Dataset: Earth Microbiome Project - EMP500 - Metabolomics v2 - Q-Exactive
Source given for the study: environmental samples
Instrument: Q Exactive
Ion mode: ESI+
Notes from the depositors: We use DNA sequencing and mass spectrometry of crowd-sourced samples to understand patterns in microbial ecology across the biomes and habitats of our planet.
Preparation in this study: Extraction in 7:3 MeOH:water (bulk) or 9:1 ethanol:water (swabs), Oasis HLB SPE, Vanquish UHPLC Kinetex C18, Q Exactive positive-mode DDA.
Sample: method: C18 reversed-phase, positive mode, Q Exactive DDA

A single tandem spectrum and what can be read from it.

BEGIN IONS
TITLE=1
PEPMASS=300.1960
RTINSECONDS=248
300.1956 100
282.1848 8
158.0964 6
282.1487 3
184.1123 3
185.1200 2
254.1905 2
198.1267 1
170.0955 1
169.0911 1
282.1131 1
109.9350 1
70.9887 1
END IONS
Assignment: Losses from the precursor: H2O to 282.1848, CH2O2 to 254.1905. Ion C19H26NO2+, likely [M+H]+ of C19H25NO2; structure open. Confidence 0.89.
Structure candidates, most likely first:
CC12CCC3C(C=CC4=C(N)C(=O)CCC43C)C1CCC2=O as [M+H]+, p=7%
CC1=CN2CCc3cccc(c32)C1(C)CCCCCC(=O)O as [M+H]+, p=5%
CC1=[N+]2CCCc3cccc(c32)C1(C)CCCCCC(=O)O as [M]+, p=5%
not listed, p=83%
